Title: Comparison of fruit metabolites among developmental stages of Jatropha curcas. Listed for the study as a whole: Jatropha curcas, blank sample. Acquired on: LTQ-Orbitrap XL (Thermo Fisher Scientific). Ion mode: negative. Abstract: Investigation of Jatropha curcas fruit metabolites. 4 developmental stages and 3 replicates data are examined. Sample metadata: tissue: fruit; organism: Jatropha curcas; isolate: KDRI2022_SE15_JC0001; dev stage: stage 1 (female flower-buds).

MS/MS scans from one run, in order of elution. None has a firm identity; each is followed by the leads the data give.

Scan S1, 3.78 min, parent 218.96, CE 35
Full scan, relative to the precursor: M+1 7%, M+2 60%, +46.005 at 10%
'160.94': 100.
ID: Ion formula probably C8H5Cl2O3-. This scan alone may not settle the call.

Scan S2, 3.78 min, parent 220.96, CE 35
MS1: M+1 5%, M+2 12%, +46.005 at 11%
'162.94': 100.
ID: Ion formula probably C8H5Cl2O3-. What was isolated is the M+2 isotope of that ion.

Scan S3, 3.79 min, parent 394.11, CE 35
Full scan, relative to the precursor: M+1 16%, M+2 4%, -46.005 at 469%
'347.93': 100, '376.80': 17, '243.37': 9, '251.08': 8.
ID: Ion formula probably C17H20N3O6S-. Another ion of the same compound would help confirm this.

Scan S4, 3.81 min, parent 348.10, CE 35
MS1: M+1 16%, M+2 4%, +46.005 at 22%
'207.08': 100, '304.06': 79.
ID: Tentatively Ampicillin, CC1(C)SC2C(NC(=O)C(N)c3ccccc3)C(=O)N2C1C(=O)O or a related isomer (C16H19N3O4S, [M-H]-). This scan alone may not settle the call.
Chance of each structure for C16H19N3O4S [M-H]-: Ampicillin, CC1(C)SC2C(NC(=O)C(N)c3ccccc3)C(=O)N2C1C(=O)O 0.68 | Penicillin T, CC1(C)SC2C(NC(=O)Cc3ccc(N)cc3)C(=O)N2C1C(=O)O 0.03 | none of these 0.29

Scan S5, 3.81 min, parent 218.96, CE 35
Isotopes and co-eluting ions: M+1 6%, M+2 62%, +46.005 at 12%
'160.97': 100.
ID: Ion formula probably C8H5Cl2O3-. This scan alone may not settle the call.

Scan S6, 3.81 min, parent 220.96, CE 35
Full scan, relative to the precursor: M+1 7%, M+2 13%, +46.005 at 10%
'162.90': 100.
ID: Ion formula probably C8H5Cl2O3-. What was isolated is the M+2 isotope of that ion.

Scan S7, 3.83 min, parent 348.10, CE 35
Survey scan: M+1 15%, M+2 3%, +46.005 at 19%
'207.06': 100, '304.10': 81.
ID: Tentatively Ampicillin, CC1(C)SC2C(NC(=O)C(N)c3ccccc3)C(=O)N2C1C(=O)O or a related isomer (C16H19N3O4S, [M-H]-). This scan alone may not settle the call.
Chance of each structure for C16H19N3O4S [M-H]-: Ampicillin, CC1(C)SC2C(NC(=O)C(N)c3ccccc3)C(=O)N2C1C(=O)O 0.56 | CC1(C)SC2CN(NC(=O)Cc3ccccc3)C(=O)N2C1C(=O)O 0.06 | Penicillin T, CC1(C)SC2C(NC(=O)Cc3ccc(N)cc3)C(=O)N2C1C(=O)O 0.06 | cephradine, CC1=C(C(=O)O)N2C(=O)C(NC(=O)C(N)C3=CCC=CC3)C2SC1 0.04 | none of these 0.28

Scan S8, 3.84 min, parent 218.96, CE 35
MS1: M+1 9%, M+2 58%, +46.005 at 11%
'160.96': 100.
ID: Ion formula probably C8H5Cl2O3-.

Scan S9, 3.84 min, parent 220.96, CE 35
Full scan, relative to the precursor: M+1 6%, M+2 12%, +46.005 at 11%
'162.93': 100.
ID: Ion formula probably C8H5Cl2O3-. What was isolated is the M+2 isotope of that ion.

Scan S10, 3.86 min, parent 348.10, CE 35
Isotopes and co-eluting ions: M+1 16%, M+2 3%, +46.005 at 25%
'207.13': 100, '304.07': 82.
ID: Ion formula probably C16H18N3O4S-. This scan alone may not settle the call.

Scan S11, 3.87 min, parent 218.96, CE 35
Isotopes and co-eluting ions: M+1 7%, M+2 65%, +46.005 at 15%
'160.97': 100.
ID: The ion is C8H5Cl2O3-. This scan alone may not settle the call.

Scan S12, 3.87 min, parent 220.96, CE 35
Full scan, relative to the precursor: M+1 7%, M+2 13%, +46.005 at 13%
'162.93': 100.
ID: Ion formula probably C8H5Cl2O3-. What was isolated is the M+2 isotope of that ion.

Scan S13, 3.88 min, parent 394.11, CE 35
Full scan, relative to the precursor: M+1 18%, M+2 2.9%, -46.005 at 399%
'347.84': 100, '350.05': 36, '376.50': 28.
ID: Ion formula probably C17H20N3O6S-. Another ion of the same compound would help confirm this.

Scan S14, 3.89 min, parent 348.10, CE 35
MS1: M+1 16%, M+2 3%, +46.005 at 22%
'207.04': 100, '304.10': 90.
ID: Tentatively Ampicillin, CC1(C)SC2C(NC(=O)C(N)c3ccccc3)C(=O)N2C1C(=O)O or a related isomer (C16H19N3O4S, [M-H]-). This scan alone may not settle the call.
Chance of each structure for C16H19N3O4S [M-H]-: Ampicillin, CC1(C)SC2C(NC(=O)C(N)c3ccccc3)C(=O)N2C1C(=O)O 0.56 | CC1(C)SC2CN(NC(=O)Cc3ccccc3)C(=O)N2C1C(=O)O 0.06 | Penicillin T, CC1(C)SC2C(NC(=O)Cc3ccc(N)cc3)C(=O)N2C1C(=O)O 0.06 | cephradine, CC1=C(C(=O)O)N2C(=O)C(NC(=O)C(N)C3=CCC=CC3)C2SC1 0.04 | none of these 0.28

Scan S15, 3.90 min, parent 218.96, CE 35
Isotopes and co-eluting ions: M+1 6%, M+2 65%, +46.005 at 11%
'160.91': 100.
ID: Ion formula probably C8H5Cl2O3-. This scan alone may not settle the call.

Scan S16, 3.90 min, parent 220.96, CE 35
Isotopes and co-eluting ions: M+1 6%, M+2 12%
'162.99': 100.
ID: Ion formula probably C8H5Cl2O3-. What was isolated is the M+2 isotope of that ion.

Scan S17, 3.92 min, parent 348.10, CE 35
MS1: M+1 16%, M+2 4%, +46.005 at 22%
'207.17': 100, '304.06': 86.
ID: Ion formula probably C16H18N3O4S-. This scan alone may not settle the call.

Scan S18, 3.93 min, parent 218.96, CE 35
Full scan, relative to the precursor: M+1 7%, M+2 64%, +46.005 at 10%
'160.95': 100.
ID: Ion formula probably C8H5Cl2O3-.

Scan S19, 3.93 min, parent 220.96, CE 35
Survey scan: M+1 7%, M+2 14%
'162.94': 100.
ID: Tentatively 2,4-Dichlorophenoxyacetic acid, O=C(O)COc1ccc(Cl)cc1Cl (C8H6Cl2O3, [M-H]-). Class: Benzene and substituted derivatives. What was isolated is the M+2 isotope of that ion.

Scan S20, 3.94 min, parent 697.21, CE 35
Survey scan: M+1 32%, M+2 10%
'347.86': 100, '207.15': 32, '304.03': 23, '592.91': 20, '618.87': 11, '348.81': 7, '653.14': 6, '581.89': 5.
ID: Ion formula probably C32H37N6O8S2-. Another ion of the same compound would help confirm this.

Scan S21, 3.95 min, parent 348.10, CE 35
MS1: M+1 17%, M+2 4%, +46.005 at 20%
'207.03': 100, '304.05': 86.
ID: Tentatively Ampicillin, CC1(C)SC2C(NC(=O)C(N)c3ccccc3)C(=O)N2C1C(=O)O or a related isomer (C16H19N3O4S, [M-H]-). This scan alone may not settle the call.
Chance of each structure for C16H19N3O4S [M-H]-: Ampicillin, CC1(C)SC2C(NC(=O)C(N)c3ccccc3)C(=O)N2C1C(=O)O 0.68 | Penicillin T, CC1(C)SC2C(NC(=O)Cc3ccc(N)cc3)C(=O)N2C1C(=O)O 0.03 | none of these 0.29

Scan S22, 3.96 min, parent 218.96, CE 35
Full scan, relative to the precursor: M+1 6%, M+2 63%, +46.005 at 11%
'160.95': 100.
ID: The ion is C8H5Cl2O3-.

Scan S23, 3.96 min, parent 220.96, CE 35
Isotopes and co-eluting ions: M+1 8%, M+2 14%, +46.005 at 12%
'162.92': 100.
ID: The ion is C8H5Cl2O3-. What was isolated is the M+2 isotope of that ion.

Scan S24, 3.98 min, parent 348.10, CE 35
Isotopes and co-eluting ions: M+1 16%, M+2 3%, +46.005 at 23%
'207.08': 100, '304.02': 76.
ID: Ion formula probably C16H18N3O4S-. This scan alone may not settle the call.

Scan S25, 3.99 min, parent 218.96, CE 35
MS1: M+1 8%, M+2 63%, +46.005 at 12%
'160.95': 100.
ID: The ion is C8H5Cl2O3-. This scan alone may not settle the call.

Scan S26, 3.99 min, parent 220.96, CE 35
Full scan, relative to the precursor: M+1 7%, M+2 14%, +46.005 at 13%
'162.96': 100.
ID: The ion is C8H5Cl2O3-. What was isolated is the M+2 isotope of that ion.

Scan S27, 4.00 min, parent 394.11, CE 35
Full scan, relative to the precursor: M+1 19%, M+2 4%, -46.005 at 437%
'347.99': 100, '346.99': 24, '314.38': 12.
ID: Ion formula probably C17H20N3O6S-. Another ion of the same compound would help confirm this.

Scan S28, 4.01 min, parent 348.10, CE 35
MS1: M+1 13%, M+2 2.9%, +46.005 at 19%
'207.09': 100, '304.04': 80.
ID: Tentatively Ampicillin, CC1(C)SC2C(NC(=O)C(N)c3ccccc3)C(=O)N2C1C(=O)O or a related isomer (C16H19N3O4S, [M-H]-). This scan alone may not settle the call.
Chance of each structure for C16H19N3O4S [M-H]-: Ampicillin, CC1(C)SC2C(NC(=O)C(N)c3ccccc3)C(=O)N2C1C(=O)O 0.56 | CC1(C)SC2CN(NC(=O)Cc3ccccc3)C(=O)N2C1C(=O)O 0.06 | Penicillin T, CC1(C)SC2C(NC(=O)Cc3ccc(N)cc3)C(=O)N2C1C(=O)O 0.06 | cephradine, CC1=C(C(=O)O)N2C(=O)C(NC(=O)C(N)C3=CCC=CC3)C2SC1 0.04 | none of these 0.28

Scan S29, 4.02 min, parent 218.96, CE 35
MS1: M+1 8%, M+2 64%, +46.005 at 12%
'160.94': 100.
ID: The ion is C8H5Cl2O3-. This scan alone may not settle the call.

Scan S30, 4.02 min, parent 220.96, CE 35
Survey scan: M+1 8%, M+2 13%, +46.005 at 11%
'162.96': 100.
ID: The ion is C8H5Cl2O3-. What was isolated is the M+2 isotope of that ion.

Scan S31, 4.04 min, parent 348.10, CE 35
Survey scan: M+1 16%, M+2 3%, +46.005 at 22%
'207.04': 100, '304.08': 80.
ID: Tentatively Ampicillin, CC1(C)SC2C(NC(=O)C(N)c3ccccc3)C(=O)N2C1C(=O)O or a related isomer (C16H19N3O4S, [M-H]-). This scan alone may not settle the call.
Chance of each structure for C16H19N3O4S [M-H]-: Ampicillin, CC1(C)SC2C(NC(=O)C(N)c3ccccc3)C(=O)N2C1C(=O)O 0.56 | CC1(C)SC2CN(NC(=O)Cc3ccccc3)C(=O)N2C1C(=O)O 0.06 | Penicillin T, CC1(C)SC2C(NC(=O)Cc3ccc(N)cc3)C(=O)N2C1C(=O)O 0.06 | cephradine, CC1=C(C(=O)O)N2C(=O)C(NC(=O)C(N)C3=CCC=CC3)C2SC1 0.04 | none of these 0.28

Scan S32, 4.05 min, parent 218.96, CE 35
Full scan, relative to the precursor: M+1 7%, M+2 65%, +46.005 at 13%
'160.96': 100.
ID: Tentatively 2,4-Dichlorophenoxyacetic acid, O=C(O)COc1ccc(Cl)cc1Cl or a related isomer (C8H6Cl2O3, [M-H]-).
Chance of each structure for C8H6Cl2O3 [M-H]-: 2,4-Dichlorophenoxyacetic acid, O=C(O)COc1ccc(Cl)cc1Cl 0.28 | none of these 0.72

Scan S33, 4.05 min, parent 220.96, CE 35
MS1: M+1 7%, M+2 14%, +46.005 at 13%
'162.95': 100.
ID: The ion is C8H5Cl2O3-. What was isolated is the M+2 isotope of that ion.

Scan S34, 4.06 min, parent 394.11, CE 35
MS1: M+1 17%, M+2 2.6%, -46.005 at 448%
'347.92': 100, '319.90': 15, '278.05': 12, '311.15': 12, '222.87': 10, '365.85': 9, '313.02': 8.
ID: Ion formula probably C17H20N3O6S-. Another ion of the same compound would help confirm this.
